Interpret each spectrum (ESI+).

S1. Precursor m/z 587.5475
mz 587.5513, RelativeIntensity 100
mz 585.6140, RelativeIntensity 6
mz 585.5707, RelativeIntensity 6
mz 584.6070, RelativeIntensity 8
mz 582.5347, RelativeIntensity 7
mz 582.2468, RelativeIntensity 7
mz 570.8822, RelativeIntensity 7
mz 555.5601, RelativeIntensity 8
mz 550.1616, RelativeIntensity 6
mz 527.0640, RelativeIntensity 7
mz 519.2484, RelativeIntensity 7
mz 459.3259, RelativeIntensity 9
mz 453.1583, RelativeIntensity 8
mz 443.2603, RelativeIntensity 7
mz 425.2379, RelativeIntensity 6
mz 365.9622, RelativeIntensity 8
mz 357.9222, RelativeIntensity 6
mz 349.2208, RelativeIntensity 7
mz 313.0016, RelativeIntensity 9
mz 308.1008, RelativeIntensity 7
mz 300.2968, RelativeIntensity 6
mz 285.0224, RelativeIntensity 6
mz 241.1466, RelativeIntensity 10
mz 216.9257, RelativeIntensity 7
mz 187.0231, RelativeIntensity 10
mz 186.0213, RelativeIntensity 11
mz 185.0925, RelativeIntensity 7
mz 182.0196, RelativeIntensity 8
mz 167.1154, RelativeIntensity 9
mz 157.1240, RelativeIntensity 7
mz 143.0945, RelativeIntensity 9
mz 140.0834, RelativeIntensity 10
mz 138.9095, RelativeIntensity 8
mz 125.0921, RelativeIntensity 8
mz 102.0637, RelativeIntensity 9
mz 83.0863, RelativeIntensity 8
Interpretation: Composition C36H72N2NaO2+; not identified further. Another ion of the same compound would help confirm this. tR 11.4 min.

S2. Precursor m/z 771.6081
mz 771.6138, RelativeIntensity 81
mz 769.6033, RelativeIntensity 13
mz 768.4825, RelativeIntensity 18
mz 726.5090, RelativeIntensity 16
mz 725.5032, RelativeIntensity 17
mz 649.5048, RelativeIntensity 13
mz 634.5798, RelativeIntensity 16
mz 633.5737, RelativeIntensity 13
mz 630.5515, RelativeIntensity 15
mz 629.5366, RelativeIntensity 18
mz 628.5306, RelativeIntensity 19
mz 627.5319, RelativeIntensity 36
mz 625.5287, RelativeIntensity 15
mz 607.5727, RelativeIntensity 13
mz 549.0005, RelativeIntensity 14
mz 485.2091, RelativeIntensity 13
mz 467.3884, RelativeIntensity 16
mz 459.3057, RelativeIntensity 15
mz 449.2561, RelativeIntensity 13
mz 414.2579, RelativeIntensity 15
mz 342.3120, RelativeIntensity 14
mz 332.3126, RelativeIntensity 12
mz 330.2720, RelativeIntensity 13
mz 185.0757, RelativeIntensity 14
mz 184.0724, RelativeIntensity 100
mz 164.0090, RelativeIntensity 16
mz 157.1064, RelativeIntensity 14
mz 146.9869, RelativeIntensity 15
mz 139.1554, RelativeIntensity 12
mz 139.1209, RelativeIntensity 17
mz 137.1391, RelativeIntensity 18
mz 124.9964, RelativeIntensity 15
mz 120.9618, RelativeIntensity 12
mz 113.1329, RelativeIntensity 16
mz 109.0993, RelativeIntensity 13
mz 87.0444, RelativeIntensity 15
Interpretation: By mass alone: 113.1329 C8H17+, 87.0444 C4H7O2+. No formula scored well. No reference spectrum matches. tR 11.5 min.

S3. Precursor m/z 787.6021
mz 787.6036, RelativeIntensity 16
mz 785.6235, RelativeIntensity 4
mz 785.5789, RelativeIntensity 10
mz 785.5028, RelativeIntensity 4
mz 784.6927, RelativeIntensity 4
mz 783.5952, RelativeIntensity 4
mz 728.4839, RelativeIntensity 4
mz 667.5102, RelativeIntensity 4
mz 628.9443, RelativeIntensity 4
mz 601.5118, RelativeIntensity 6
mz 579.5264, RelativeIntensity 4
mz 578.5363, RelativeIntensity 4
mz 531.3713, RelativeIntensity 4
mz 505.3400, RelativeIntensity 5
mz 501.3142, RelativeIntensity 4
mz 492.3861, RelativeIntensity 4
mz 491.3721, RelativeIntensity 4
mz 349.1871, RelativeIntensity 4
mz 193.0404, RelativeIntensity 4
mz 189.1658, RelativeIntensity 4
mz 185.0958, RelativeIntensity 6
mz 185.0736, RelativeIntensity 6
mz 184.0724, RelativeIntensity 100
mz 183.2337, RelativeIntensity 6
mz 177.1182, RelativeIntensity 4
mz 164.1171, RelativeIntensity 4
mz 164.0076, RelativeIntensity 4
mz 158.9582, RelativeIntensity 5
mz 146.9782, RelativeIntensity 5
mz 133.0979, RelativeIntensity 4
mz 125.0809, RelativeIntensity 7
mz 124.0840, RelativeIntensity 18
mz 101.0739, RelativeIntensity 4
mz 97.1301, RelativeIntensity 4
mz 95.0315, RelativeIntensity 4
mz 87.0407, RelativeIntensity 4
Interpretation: Best ion formula, uncertain: C43H84N2O8P+. tR 11.8 min.
Peak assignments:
158.9582 C3N2O4P+
185.0958 C13H13O+
505.3400 C25H50N2O6P+
531.3713 C24H56N2O8P+

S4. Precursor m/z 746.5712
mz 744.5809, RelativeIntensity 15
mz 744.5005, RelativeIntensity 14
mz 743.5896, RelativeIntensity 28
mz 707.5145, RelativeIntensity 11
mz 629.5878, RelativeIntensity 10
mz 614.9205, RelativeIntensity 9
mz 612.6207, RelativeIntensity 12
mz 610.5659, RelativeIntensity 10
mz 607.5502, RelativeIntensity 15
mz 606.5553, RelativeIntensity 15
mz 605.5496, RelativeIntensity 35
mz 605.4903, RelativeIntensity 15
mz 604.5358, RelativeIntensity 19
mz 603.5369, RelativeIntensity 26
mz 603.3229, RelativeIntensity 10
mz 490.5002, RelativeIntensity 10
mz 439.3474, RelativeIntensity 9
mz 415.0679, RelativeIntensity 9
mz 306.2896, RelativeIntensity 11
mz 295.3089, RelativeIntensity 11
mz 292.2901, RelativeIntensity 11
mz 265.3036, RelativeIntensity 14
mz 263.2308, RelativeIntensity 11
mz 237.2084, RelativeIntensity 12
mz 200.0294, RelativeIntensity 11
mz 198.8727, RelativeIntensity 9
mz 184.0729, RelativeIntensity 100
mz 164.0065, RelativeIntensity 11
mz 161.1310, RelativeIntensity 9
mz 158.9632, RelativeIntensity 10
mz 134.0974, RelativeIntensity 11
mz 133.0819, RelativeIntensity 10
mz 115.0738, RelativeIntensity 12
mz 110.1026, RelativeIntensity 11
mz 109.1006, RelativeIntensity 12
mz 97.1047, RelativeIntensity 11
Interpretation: Best ion formula, uncertain: C41H81NO8P+. Class: Glycerophospholipids. tR 12.1 min.
Peak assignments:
109.1006 C8H13+
115.0738 C6H11O2+
134.0974 C9H12N+
161.1310 C12H17+
490.5002 C33H64NO+
603.5369 C39H71O4+
604.5358 C35H75NO4P+
605.4903 C34H70O6P+
605.5496 C39H73O4+

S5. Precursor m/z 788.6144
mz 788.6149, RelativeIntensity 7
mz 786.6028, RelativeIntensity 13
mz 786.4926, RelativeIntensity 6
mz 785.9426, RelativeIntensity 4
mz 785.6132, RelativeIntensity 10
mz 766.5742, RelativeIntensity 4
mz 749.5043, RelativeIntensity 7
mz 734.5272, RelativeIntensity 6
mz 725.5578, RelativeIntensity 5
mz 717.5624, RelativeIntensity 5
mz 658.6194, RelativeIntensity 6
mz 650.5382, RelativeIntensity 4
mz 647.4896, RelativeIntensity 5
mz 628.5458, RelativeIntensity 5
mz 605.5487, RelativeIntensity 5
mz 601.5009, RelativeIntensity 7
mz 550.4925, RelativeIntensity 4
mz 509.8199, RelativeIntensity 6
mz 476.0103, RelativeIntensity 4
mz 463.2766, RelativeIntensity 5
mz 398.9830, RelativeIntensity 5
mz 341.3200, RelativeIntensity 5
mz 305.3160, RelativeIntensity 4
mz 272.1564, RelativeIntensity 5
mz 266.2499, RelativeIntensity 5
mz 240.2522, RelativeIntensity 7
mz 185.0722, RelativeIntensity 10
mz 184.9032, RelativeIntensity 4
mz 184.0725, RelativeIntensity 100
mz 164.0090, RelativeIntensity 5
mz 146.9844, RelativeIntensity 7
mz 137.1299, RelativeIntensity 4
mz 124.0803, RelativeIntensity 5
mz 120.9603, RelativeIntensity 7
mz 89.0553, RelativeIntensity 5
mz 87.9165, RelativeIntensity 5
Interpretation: Probably PC 36:1, C44H86NO8P, as [M+H]+. tR 12.2 min.
Peak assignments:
146.9844 C4H4O4P+
164.0090 C4H7NO4P+
341.3200 C25H41+
463.2766 C23H44O7P+
550.4925 C31H69NO4P+
605.5487 C39H73O4+
658.6194 C40H85NO3P+
788.6149 C44H87NO8P+ precursor

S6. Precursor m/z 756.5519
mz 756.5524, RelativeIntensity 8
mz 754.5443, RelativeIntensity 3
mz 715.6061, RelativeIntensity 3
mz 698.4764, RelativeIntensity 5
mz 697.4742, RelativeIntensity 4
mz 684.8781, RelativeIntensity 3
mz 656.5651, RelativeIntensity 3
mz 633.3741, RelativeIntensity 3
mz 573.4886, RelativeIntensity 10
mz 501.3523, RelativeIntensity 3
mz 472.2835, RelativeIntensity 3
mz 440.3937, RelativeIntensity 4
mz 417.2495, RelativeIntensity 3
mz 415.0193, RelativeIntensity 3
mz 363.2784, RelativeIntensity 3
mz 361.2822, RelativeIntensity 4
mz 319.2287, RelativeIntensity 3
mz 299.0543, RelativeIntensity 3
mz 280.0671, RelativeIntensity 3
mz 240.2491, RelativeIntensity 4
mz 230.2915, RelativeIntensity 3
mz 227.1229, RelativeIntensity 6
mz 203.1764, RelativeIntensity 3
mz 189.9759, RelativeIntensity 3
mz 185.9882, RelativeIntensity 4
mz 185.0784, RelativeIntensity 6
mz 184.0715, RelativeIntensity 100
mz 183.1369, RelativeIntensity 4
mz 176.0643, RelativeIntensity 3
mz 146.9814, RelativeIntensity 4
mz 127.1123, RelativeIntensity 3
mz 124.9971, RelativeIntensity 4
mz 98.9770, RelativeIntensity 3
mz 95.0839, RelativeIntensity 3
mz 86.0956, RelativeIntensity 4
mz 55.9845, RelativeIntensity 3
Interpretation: Probably PC 34:3, C42H78NO8P, as [M+H]+. tR 12.6 min.
Peak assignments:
86.0956 C5H12N+
698.4764 C38H69NO8P+ (loss of C4H10)
756.5524 C42H79NO8P+ precursor

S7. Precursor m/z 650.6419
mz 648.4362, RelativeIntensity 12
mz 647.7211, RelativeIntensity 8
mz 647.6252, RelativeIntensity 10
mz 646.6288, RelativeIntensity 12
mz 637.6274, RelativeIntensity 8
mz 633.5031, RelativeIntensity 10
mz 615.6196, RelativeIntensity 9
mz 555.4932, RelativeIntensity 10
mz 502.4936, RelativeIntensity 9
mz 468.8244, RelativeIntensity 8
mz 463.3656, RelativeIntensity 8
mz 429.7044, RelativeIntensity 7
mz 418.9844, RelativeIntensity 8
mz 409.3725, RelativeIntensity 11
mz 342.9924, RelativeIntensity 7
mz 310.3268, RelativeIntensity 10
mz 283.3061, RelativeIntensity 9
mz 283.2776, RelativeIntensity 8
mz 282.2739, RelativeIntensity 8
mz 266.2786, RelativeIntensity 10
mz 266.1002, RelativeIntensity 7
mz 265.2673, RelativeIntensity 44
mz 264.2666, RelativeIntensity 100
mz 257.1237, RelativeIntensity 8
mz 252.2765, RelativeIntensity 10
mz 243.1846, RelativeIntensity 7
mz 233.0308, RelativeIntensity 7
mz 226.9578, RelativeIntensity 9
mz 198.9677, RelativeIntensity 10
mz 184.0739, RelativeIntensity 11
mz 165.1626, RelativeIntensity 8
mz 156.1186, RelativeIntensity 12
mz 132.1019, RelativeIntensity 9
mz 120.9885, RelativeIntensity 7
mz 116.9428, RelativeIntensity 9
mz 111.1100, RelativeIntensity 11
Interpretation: Probably Cer 42:1;O2, C42H83NO3, as [M+H]+. tR 12.6 min.

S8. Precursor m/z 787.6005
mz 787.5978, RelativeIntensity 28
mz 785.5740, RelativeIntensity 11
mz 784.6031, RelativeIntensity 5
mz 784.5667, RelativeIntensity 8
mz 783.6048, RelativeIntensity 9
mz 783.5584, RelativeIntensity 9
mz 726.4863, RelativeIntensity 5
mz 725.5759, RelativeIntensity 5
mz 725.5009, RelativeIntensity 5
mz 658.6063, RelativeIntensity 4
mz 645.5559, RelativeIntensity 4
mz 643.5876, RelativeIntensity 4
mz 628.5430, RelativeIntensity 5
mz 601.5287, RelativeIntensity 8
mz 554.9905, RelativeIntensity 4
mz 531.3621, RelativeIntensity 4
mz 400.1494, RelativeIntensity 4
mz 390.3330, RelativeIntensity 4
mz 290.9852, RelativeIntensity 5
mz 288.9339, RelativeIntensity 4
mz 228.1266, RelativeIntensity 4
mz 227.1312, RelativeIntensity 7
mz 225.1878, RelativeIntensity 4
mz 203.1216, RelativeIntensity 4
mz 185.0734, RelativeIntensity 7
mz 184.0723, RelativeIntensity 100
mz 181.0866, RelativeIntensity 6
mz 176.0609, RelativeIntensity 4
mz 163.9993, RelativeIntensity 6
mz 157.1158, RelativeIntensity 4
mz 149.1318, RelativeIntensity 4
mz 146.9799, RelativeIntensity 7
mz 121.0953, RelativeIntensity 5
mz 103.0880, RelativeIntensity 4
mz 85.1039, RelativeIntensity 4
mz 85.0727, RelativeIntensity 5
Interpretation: Best ion formula, uncertain: C43H84N2O8P+. tR 12.7 min.
Peak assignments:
121.0953 C4H13N2O2+
149.1318 C11H17+
181.0866 C10H13O3+
628.5430 C37H75NO4P+
787.5978 C43H84N2O8P+ precursor

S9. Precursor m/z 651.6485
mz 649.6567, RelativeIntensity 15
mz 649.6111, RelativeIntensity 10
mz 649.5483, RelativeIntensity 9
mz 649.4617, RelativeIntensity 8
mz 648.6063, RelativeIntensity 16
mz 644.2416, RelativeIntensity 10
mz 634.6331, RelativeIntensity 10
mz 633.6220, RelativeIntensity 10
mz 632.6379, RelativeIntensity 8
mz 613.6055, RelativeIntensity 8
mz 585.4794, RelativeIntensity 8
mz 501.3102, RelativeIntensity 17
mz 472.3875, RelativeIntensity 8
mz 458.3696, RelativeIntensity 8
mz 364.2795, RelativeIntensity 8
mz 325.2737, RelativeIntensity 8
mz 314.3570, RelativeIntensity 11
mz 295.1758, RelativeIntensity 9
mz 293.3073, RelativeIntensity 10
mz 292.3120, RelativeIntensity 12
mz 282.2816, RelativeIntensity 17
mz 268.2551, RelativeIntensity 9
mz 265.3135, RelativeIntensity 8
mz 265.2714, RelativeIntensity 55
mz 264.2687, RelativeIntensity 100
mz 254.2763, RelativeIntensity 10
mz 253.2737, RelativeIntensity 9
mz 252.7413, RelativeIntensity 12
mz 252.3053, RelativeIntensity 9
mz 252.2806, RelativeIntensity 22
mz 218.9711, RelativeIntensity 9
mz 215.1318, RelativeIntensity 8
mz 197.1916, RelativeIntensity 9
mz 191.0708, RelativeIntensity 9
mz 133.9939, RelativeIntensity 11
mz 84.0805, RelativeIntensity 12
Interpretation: Best ion formula, uncertain: C42H84NO3+. The selected precursor is its M+1 isotope peak. tR 12.7 min.

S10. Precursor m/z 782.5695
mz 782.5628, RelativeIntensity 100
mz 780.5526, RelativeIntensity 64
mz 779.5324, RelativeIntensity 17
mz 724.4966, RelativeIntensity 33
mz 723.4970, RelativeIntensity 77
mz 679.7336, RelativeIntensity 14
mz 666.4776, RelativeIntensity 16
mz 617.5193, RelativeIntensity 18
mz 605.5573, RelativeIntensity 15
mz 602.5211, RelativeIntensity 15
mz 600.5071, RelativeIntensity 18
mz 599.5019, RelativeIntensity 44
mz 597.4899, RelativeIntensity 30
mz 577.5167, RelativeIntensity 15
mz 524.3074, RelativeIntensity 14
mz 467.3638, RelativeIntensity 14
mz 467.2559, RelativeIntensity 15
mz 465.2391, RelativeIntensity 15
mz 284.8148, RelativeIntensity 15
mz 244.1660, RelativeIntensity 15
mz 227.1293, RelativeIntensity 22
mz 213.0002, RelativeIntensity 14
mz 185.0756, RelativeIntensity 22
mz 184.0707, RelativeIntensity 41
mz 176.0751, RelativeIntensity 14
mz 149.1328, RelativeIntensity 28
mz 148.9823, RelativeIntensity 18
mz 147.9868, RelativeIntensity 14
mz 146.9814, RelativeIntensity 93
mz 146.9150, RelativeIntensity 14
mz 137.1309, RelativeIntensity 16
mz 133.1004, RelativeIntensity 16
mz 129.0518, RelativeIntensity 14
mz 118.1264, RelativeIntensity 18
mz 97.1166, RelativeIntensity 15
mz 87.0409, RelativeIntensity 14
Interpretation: Best ion formula, uncertain: C44H81NO8P+. Class: Glycerophospholipids. tR 12.9 min.
Peak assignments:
133.1004 C10H13+
137.1309 C10H17+
149.1328 C11H17+
467.2559 C25H40O6P+
467.3638 C28H52O3P+
524.3074 C28H47NO6P+
577.5167 C37H69O4+
599.5019 C39H67O4+
602.5211 C35H73NO4P+
723.4970 C41H72O8P+ (loss of C3H9N)
782.5628 C44H81NO8P+ precursor

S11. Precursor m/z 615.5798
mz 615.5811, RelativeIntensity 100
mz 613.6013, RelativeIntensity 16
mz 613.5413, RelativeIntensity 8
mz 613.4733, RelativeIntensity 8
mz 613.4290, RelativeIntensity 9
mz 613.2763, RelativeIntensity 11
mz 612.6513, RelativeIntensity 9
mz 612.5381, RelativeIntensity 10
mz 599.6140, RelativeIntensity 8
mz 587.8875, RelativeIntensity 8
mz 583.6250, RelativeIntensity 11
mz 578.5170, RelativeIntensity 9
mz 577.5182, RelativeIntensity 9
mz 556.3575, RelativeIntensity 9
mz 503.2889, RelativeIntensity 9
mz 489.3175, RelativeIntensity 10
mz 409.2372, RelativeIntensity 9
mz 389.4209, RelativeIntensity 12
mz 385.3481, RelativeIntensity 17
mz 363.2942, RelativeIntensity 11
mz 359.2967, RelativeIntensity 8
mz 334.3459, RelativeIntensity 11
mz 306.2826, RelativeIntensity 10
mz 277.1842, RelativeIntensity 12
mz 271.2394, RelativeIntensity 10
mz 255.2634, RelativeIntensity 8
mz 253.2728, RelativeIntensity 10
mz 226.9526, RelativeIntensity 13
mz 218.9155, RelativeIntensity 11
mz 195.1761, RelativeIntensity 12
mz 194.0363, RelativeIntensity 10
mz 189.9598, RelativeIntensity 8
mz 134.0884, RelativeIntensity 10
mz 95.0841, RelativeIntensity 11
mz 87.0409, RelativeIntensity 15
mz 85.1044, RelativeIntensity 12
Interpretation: Best ion formula, uncertain: C38H76N2NaO2+. Another ion of the same compound would help confirm this. tR 12.9 min.

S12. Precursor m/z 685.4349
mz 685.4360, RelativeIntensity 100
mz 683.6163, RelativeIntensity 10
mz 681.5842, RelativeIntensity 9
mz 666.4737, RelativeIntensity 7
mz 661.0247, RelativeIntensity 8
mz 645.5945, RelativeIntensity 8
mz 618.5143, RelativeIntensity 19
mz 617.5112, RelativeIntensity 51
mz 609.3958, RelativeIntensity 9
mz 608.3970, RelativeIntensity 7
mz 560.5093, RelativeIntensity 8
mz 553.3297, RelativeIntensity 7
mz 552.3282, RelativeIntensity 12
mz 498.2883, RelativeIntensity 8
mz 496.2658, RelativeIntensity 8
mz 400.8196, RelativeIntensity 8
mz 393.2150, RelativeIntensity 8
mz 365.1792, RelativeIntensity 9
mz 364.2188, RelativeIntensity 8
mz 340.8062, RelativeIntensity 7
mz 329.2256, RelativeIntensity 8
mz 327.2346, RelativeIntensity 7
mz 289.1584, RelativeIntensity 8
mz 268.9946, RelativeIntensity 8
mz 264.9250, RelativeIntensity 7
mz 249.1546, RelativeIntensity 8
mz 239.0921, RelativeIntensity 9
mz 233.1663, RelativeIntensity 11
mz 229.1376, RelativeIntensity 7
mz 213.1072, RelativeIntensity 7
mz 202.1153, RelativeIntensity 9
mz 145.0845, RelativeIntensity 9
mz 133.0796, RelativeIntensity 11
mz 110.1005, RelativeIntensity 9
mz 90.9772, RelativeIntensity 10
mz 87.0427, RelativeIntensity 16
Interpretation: Composition C42H63NaO4P+; not identified further. Another ion of the same compound would help confirm this. tR 12.9 min.

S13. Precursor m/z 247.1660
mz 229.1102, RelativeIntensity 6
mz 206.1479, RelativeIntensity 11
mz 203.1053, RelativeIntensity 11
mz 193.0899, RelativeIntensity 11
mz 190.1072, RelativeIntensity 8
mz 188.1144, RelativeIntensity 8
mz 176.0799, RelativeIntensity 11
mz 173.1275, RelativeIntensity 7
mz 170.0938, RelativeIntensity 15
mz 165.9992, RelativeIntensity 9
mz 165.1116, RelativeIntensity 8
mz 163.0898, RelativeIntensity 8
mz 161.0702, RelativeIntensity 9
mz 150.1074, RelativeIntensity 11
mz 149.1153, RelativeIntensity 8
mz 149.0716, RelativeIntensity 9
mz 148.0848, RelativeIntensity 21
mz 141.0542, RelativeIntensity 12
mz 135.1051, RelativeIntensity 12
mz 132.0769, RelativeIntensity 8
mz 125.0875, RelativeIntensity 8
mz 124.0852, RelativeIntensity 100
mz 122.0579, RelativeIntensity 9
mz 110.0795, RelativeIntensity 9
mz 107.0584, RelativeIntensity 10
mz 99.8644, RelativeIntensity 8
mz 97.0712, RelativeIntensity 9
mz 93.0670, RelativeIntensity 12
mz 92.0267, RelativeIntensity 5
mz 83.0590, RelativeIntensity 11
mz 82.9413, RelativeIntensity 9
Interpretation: Best ion formula, uncertain: C12H19N6+. tR 13.1 min.
Peak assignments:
83.0590 C4H7N2+
124.0852 C6H10N3+
165.1116 C8H13N4+ (loss of C4H6N2)
190.1072 C9H12N5+ (loss of C3H7N)

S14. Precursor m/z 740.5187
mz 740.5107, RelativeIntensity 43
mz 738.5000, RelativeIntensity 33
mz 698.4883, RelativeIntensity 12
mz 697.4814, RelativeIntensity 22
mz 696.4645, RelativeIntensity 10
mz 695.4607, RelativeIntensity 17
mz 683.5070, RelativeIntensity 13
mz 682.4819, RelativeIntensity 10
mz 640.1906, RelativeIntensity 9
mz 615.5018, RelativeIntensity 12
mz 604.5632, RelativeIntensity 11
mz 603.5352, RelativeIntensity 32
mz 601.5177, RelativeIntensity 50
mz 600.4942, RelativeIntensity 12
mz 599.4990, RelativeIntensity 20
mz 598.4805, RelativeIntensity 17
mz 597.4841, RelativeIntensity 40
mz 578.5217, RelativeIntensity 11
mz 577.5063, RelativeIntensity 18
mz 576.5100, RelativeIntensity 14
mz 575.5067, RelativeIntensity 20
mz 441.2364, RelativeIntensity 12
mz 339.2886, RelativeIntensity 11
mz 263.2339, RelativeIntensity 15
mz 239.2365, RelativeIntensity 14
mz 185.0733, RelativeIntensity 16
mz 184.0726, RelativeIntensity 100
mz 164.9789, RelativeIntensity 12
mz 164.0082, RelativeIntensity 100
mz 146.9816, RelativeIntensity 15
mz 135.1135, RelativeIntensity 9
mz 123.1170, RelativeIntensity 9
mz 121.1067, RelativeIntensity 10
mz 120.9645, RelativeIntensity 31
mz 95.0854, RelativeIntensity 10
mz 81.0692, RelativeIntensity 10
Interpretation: Best ion formula, uncertain: C39H76NNaO8P+. Class: Glycerophospholipids. tR 13.2 min.
Peak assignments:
81.0692 C6H9+
95.0854 C7H11+
123.1170 C9H15+
146.9816 C2H5NaO4P+
164.0082 C2H8NNaO4P+
239.2365 C16H31O+
441.2364 C21H39NaO6P+
599.4990 C37H68NaO4+
604.5632 C37H75NNaO3+
615.5018 C34H73NaO5P+
695.4607 C37H69NaO8P+ (loss of C2H7N)
697.4814 C37H71NaO8P+ (loss of C2H5N)
740.5107 C39H76NNaO8P+ precursor

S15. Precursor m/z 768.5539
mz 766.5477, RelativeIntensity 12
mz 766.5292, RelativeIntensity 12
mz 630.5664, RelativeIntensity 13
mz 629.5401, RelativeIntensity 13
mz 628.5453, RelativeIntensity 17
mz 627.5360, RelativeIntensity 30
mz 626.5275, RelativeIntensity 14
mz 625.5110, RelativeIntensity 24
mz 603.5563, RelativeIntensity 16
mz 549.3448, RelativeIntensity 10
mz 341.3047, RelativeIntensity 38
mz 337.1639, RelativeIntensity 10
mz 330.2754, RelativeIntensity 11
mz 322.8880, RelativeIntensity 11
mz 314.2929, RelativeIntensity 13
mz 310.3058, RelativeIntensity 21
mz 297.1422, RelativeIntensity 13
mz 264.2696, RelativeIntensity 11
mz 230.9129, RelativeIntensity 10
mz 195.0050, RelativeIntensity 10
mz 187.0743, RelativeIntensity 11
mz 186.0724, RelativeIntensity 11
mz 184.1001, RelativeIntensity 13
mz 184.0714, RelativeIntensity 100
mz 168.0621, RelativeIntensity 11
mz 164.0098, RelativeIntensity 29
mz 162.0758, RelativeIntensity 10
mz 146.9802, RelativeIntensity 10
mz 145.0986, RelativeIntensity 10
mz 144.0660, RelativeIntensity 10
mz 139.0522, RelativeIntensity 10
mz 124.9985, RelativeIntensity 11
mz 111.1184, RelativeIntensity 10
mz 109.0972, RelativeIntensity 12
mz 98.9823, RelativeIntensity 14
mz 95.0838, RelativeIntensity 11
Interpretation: Best ion formula, uncertain: C43H79NO8P+. Class: Glycerophospholipids. tR 13.3 min.
Peak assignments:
124.9985 C2H6O4P+
139.0522 C4H12O3P+
144.0660 C6H10NO3+
162.0758 C6H12NO4+
164.0098 C4H7NO4P+
187.0743 C12H11O2+
195.0050 C5H8O6P+
264.2696 C18H34N+
341.3047 C21H41O3+
626.5275 C37H73NO4P+
627.5360 C41H71O4+

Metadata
Acquired on: maXis
Run details: run type: blank
Project: 3D WinCF Tubes
